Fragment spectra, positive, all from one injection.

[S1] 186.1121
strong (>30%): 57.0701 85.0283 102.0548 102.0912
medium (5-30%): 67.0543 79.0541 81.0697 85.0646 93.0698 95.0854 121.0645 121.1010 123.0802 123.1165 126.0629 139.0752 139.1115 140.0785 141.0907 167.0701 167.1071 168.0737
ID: C9H16NO3+; most likely C9H15NO3 as [M+H]+. No structure assigned. tR 3.3 min.
Assigned peaks: 141.0907 C8H13O2+ (CH3NO lost); 139.0752 C8H11O2+ (CH5NO lost); 123.0802 C8H11O+ (CH5NO2 lost); 121.0645 C8H9O+ (CH7NO2 lost); 102.0912 C5H12NO+ (C4H4O2 lost); 102.0548 C4H8NO2+ (C5H8O lost); 95.0854 C7H11+ (C2H5NO3 lost); 93.0698 C7H9+ (C2H7NO3 lost); 85.0646 C5H9O+ (C4H7NO2 lost); 85.0283 C4H5O2+ (C5H11NO lost); 81.0697 C6H9+ (C3H7NO3 lost); 79.0541 C6H7+ (C3H9NO3 lost); 67.0543 C5H7+ (C4H9NO3 lost); 57.0701 C4H9+ (C5H7NO3 lost)
Ranked candidates for C9H15NO3 [M+H]+: CC(=O)CC(=O)NC(=O)CC(C)C (in silico), p=0.07; 2-methyl-N-(3-oxobutanoyl)butanamide, CCC(C)C(=O)NC(=O)CC(C)=O, p=0.06; N-(3-oxobutanoyl)pentanamide, CCCCC(=O)NC(=O)CC(C)=O, p=0.04; none of these, p=0.83

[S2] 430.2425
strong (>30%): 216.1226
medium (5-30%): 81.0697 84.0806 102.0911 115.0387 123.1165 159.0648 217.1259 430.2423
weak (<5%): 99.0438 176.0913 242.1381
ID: [M+H]+ of C21H35NO8, probably COC(=O)CCC(=O)OCCN1C(C)(C)CC(OC(=O)CCC(=O)OC)CC1(C)C. Class: Carboxylic acids and derivatives. tR 3.4 min.
Assigned peaks: 430.2423 C21H36NO8+ (precursor); 242.1381 C12H20NO4+ (C9H16O4 lost); 216.1226 C10H18NO4+; 176.0913 C7H14NO4+; 159.0648 C7H11O4+ from *CCOC(=O)CCC(=O)OC; 123.1165 C9H15+; 115.0387 C5H7O3+ from *C(=O)CCC(=O)OC; 102.0911 C5H12NO+; 99.0438 C5H7O2+; 84.0806 C5H10N+ tetrahydropyridinium (piperidine type); 81.0697 C6H9+
Ranked candidates for C21H35NO8 [M+H]+: COC(=O)CCC(=O)OCCN1C(C)(C)CC(OC(=O)CCC(=O)OC)CC1(C)C, p=0.78; none of these, p=0.22

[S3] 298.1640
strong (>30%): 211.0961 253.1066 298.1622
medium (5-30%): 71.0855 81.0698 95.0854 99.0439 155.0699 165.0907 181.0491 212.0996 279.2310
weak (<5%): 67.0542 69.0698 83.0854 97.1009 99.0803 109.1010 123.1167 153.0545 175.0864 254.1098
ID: Ion formula probably C15H24NO5+. tR 3.1 min.
Assigned peaks: 298.1622 C15H24NO5+ (precursor); 253.1066 C13H17O5+ (C2H7N lost); 211.0961 C11H15O4+ (C4H9NO lost); 181.0491 C9H9O4+ (C6H15NO lost); 165.0907 C10H13O2+ (C5H11NO3 lost); 155.0699 C8H11O3+ (C7H13NO2 lost); 109.1010 C8H13+ (C7H11NO5 lost); 99.0803 C6H11O+ (C9H13NO4 lost); 99.0439 C5H7O2+ (C10H17NO3 lost); 95.0854 C7H11+; 81.0698 C6H9+; 71.0855 C5H11+

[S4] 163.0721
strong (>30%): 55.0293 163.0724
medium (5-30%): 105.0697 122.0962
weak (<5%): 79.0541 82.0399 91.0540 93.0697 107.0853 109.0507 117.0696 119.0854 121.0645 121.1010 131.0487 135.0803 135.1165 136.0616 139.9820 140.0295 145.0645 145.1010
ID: Low-mass fragments fit 109.0507 C4H5N4+, 107.0853 C8H11+, 93.0697 C7H9+, 82.0399 C3H4N3+, 55.0293 C2H3N2+. No confident formula. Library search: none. tR 3.3 min.

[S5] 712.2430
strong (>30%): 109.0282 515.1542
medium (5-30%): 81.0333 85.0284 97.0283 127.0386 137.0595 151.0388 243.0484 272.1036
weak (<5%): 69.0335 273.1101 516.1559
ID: Ion formula probably C32H42NO17+. tR 3.4 min.
Assigned peaks: 515.1542 C26H27O11+ (C6H15NO6 lost); 272.1036 C16H16O4+•; 243.0484 C10H11O7+; 151.0388 C8H7O3+; 137.0595 C8H9O2+; 127.0386 C6H7O3+; 109.0282 C6H5O2+; 97.0283 C5H5O2+; 85.0284 C4H5O2+; 81.0333 C5H5O+; 69.0335 C4H5O+
Ranked candidates for C32H38O17 [M+NH4]+: COc1cc(C2C3C(=O)OCC4OC(CO)(OC5OC(CO)C(O)C(O)C5O)C(OC(=O)C3C2c2ccc(O)c(OC)c2)C4O)ccc1O, p=0.34; Sucrose 1',4'-(4,4'-dihydroxy-3,3'-dimethoxy-b-truxinate), COc1cc(C2C3C(=O)OCC4(OC5OC(CO)C(O)C(O)C5O)OC(CO)C(OC(=O)C3C2c2ccc(O)c(OC)c2)C4O)ccc1O, p=0.07; none of these, p=0.59

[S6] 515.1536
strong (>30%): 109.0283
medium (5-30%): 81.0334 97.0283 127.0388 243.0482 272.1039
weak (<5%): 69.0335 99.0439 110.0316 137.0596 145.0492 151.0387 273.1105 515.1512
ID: Low-mass fragments fit 127.0388 C6H7O3+, 109.0283 C6H5O2+, 97.0283 C5H5O2+, 81.0334 C5H5O+. No confident formula. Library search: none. tR 3.4 min.

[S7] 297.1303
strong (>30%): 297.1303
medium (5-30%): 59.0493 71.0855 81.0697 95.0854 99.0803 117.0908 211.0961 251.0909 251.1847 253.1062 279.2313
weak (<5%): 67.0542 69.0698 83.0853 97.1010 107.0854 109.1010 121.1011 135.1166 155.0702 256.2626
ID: Ion formula probably C13H22NaO6+. Another ion of the same compound would help confirm this. tR 3.2 min.
Assigned peaks: 297.1303 C13H22NaO6+ (precursor); 211.0961 C11H15O4+ (C2H7NaO2 lost); 155.0702 C8H11O3+ (C5H11NaO3 lost); 135.1166 C10H15+ (C3H7NaO6 lost); 121.1011 C9H13+ (C4H9NaO6 lost); 117.0908 C6H13O2+ (C7H9NaO4 lost); 109.1010 C8H13+ (C5H9NaO6 lost); 107.0854 C8H11+ (C5H11NaO6 lost); 99.0803 C6H11O+ (C7H11NaO5 lost); 97.1010 C7H13+; 95.0854 C7H11+; 83.0853 C6H11+; 81.0697 C6H9+; 71.0855 C5H11+; 69.0698 C5H9+; 67.0542 C5H7+; 59.0493 C3H7O+

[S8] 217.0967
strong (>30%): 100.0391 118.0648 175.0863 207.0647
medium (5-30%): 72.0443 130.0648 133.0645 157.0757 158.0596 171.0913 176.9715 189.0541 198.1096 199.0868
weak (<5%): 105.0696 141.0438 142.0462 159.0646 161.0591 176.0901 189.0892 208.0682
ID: [M+H]+ of C12H12N2O2; best candidate, uncertain: N-Acetyl-beta-oxotryptamine, CC(=O)NCC(=O)c1c[nH]c2ccccc12. Class: Indoles and derivatives. tR 3.0 min.
Assigned peaks: 199.0868 C12H11N2O+ (H2O lost); 175.0863 C10H11N2O+ (C2H2O lost); 171.0913 C11H11N2+ (CH2O2 lost); 161.0591 C10H9O2+ (C2H4N2 lost); 158.0596 C10H8NO+ (C2H5NO lost); 157.0757 C10H9N2+ (C2H4O2 lost); 133.0645 C9H9O+ (C3H4N2O lost); 130.0648 C9H8N+ (C3H5NO2 lost); 118.0648 C8H8N+ (C4H5NO2 lost); 100.0391 C4H6NO2+ (C8H7N lost); 72.0443 C3H6NO+ (C9H7NO lost)
Ranked candidates for C12H12N2O2 [M+H]+: N-Acetyl-beta-oxotryptamine, CC(=O)NCC(=O)c1c[nH]c2ccccc12, p=0.70; N-[(1S)-1-(1H-indol-3-yl)-2-oxoethyl]acetamide, CC(=O)NC(C=O)c1c[nH]c2ccccc12, p=0.04; none of these, p=0.26

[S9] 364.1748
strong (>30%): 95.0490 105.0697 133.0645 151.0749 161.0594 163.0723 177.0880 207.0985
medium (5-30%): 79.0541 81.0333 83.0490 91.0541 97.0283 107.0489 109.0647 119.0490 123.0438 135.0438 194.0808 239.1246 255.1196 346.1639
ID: Ion formula probably C19H26NO6+. tR 3.4 min.
Assigned peaks: 346.1639 C19H24NO5+ (H2O lost); 194.0808 C10H12NO3+ (C9H14O3 lost); 161.0594 C10H9O2+; 151.0749 C9H11O2+; 135.0438 C8H7O2+; 133.0645 C9H9O+; 123.0438 C7H7O2+; 119.0490 C8H7O+; 109.0647 C7H9O+; 107.0489 C7H7O+; 105.0697 C8H9+; 97.0283 C5H5O2+; 95.0490 C6H7O+; 91.0541 C7H7+; 83.0490 C5H7O+; 81.0333 C5H5O+; 79.0541 C6H7+

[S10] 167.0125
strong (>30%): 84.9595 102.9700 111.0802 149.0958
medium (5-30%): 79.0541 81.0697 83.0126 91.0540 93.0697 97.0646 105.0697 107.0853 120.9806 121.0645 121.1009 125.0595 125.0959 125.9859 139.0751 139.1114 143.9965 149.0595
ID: Reads as inorganic or metal-containing ion. A better scan would help confirm this. tR 3.2 min.

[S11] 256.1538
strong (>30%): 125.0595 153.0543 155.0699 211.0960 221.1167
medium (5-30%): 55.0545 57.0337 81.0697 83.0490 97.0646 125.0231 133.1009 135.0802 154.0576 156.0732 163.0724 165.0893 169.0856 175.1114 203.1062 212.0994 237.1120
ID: Ion formula probably C13H22NO4+. tR 3.2 min.
Assigned peaks: 221.1167 C13H17O3+ (H2O + NH3 lost); 211.0960 C11H15O4+ (C2H7N lost); 203.1062 C13H15O2+ (2 H2O + NH3 lost); 175.1114 C12H15O+ (CH7NO3 lost); 169.0856 C9H13O3+ (C4H9NO lost); 155.0699 C8H11O3+ (C5H11NO lost); 153.0543 C8H9O3+ (C5H13NO lost); 135.0802 C9H11O+ (C4H11NO3 lost); 133.1009 C10H13+ (C3H9NO4 lost); 125.0595 C7H9O2+ (C6H13NO2 lost); 125.0231 C6H5O3+ (C7H17NO lost); 97.0646 C6H9O+ (C7H13NO3 lost); 83.0490 C5H7O+ (C8H15NO3 lost); 81.0697 C6H9+ (C7H13NO4 lost); 57.0337 C3H5O+ (C10H17NO3 lost); 55.0545 C4H7+

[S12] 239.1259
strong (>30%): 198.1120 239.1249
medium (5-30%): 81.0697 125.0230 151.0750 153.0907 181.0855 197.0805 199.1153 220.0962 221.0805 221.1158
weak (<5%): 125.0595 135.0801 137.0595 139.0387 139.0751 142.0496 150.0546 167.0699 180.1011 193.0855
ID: Low-mass fragments fit 125.0230 C6H5O3+, 81.0697 C6H9+. No confident formula. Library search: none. tR 3.2 min.

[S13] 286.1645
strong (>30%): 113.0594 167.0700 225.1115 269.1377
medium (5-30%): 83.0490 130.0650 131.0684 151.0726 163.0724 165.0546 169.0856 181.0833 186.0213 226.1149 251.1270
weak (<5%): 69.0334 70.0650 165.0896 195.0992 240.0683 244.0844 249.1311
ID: Ion formula probably C14H24NO5+. tR 3.3 min.
Assigned peaks: 269.1377 C14H21O5+ (NH3 lost); 251.1270 C14H19O4+ (H2O + NH3 lost); 225.1115 C12H17O4+ (C2H7NO lost); 169.0856 C9H13O3+ (C5H11NO2 lost); 167.0700 C9H11O3+ (C5H13NO2 lost); 130.0650 C9H8N+ (C5H16O5 lost); 113.0594 C6H9O2+ (C8H15NO3 lost); 83.0490 C5H7O+; 70.0650 C4H8N+; 69.0334 C4H5O+

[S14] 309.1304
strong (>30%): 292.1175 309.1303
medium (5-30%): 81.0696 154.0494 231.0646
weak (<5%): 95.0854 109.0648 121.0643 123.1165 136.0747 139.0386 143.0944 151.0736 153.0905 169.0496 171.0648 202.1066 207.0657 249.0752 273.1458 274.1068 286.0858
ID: Ion formula probably C14H22NaO6+. A better scan would help confirm this. tR 3.1 min.

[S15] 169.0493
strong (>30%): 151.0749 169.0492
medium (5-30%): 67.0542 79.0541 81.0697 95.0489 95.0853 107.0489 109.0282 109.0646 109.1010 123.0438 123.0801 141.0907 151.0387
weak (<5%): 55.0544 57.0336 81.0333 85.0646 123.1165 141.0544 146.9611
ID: Composition C8H9O4+; not identified further. tR 3.1 min.
Assigned peaks: 169.0492 C8H9O4+ (precursor); 151.0387 C8H7O3+ (H2O lost); 141.0544 C7H9O3+ (CO lost); 123.0438 C7H7O2+ (CH2O2 lost); 109.0282 C6H5O2+ (C2H4O2 lost); 107.0489 C7H7O+ (CH2O3 lost); 95.0489 C6H7O+ (C2H2O3 lost); 85.0646 C5H9O+ (C3O3 lost); 81.0697 C6H9+ (C2O4 lost); 81.0333 C5H5O+ (C3H4O3 lost); 79.0541 C6H7+ (C2H2O4 lost); 67.0542 C5H7+ (C3H2O4 lost); 57.0336 C3H5O+ (C5H4O3 lost); 55.0544 C4H7+ (C4H2O4 lost)

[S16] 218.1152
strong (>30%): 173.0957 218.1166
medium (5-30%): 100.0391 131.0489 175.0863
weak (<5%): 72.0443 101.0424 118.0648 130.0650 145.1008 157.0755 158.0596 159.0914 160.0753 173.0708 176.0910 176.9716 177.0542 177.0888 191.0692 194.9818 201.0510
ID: Low-mass fragments fit 157.0755 C10H9N2+, 100.0391 C4H6NO2+, 72.0443 C3H6NO+. No confident formula. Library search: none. tR 3.0 min.

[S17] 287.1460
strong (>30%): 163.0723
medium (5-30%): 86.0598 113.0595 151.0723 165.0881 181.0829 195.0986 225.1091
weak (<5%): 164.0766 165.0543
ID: Low-mass fragments fit 86.0598 C4H8NO+. No confident formula. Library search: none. tR 3.3 min.

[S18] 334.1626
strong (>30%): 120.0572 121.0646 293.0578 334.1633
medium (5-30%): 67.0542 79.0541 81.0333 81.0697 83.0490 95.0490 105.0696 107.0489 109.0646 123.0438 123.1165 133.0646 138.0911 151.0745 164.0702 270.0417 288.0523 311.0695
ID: C18H24NO5+; most likely C18H23NO5 as [M+H]+. No structure assigned. tR 3.1 min.
Assigned peaks: 334.1633 C18H24NO5+ (precursor); 164.0702 C9H10NO2+ (C9H14O3 lost); 151.0745 C9H11O2+ (C9H13NO3 lost); 138.0911 C8H12NO+ (C10H12O4 lost); 133.0646 C9H9O+; 123.1165 C9H15+; 123.0438 C7H7O2+; 121.0646 C8H9O+; 120.0572 C8H8O+•; 109.0646 C7H9O+; 107.0489 C7H7O+; 105.0696 C8H9+; 95.0490 C6H7O+; 83.0490 C5H7O+; 81.0697 C6H9+; 81.0333 C5H5O+; 79.0541 C6H7+; 67.0542 C5H7+

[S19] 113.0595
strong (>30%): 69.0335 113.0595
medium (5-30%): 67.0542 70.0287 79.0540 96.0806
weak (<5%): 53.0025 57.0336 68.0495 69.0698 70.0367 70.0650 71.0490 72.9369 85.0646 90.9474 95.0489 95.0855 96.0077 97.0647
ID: [M+H-H2O]+ of C6H10O3; best candidate, uncertain: (Hydroxyethyl)methacrylate, C=C(C)C(=O)OCCO. tR 3.3 min.
Assigned peaks: 113.0595 C6H9O2+ (precursor); 95.0489 C6H7O+ (H2O lost); 85.0646 C5H9O+ (CO lost); 71.0490 C4H7O+ (C2H2O lost); 69.0698 C5H9+ (CO2 lost); 69.0335 C4H5O+ (C2H4O lost); 67.0542 C5H7+ (CH2O2 lost)
Ranked candidates for C6H10O3 [M+H-H2O]+: (Hydroxyethyl)methacrylate, C=C(C)C(=O)OCCO, p=0.66; none of these, p=0.34

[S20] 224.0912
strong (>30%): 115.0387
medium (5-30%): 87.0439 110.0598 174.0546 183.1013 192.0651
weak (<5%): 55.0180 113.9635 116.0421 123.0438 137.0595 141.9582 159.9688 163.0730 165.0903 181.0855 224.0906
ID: [M+H]+ of C11H13NO4, probably methyl 4-(2-hydroxyanilino)-4-oxobutanoate, COC(=O)CCC(=O)Nc1ccccc1O. Class: Benzene and substituted derivatives. tR 3.1 min.
Assigned peaks: 224.0906 C11H14NO4+ (precursor); 192.0651 C10H10NO3+ (CH4O lost); 174.0546 C10H8NO2+ (CH6O2 lost); 115.0387 C5H7O3+ from *C(=O)CCC(=O)OC; 110.0598 C6H8NO+ from *Nc1ccccc1O; 87.0439 C4H7O2+ from *CCC(=O)OC
Ranked candidates for C11H13NO4 [M+H]+: methyl 4-(2-hydroxyanilino)-4-oxobutanoate, COC(=O)CCC(=O)Nc1ccccc1O, p=0.75; none of these, p=0.25

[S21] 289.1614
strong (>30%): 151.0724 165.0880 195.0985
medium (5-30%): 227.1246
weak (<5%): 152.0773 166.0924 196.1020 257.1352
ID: Composition C10H21N6O4+; not identified further. Class: Organooxygen compounds. tR 3.1 min.
Assigned peaks: 227.1246 C8H15N6O2+ (C2H6O2 lost); 195.0985 C7H11N6O+ (C3H10O3 lost)

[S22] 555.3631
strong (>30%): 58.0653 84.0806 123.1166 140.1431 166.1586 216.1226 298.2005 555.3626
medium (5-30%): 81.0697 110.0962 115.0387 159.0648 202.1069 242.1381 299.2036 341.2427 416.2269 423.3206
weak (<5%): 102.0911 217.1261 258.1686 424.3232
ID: C29H51N2O8+; most likely C29H50N2O8 as [M+H]+. No structure assigned. tR 3.0 min.
Assigned peaks: 555.3626 C29H51N2O8+ (precursor); 423.3206 C24H43N2O4+ (C5H8O4 lost); 416.2269 C20H34NO8+ (C9H17N lost); 341.2427 C18H33N2O4+; 298.2005 C16H28NO4+; 258.1686 C13H24NO4+; 242.1381 C12H20NO4+; 216.1226 C10H18NO4+; 202.1069 C9H16NO4+; 166.1586 C11H20N+; 159.0648 C7H11O4+; 140.1431 C9H18N+; 123.1166 C9H15+; 115.0387 C5H7O3+; 110.0962 C7H12N+; 102.0911 C5H12NO+; 84.0806 C5H10N+; 81.0697 C6H9+; 58.0653 C3H8N+

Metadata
Organism listed for the study: Alternaria
Instrument: Q Exactive
Study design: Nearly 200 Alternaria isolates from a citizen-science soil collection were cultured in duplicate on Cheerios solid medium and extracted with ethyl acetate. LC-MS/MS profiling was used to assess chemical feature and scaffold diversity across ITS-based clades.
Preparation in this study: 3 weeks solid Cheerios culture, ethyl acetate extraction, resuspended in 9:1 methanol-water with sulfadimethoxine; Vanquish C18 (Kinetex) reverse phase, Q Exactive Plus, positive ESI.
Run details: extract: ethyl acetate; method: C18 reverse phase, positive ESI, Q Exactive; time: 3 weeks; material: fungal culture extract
Dataset: Chemical and Genetic Fungal Diversity
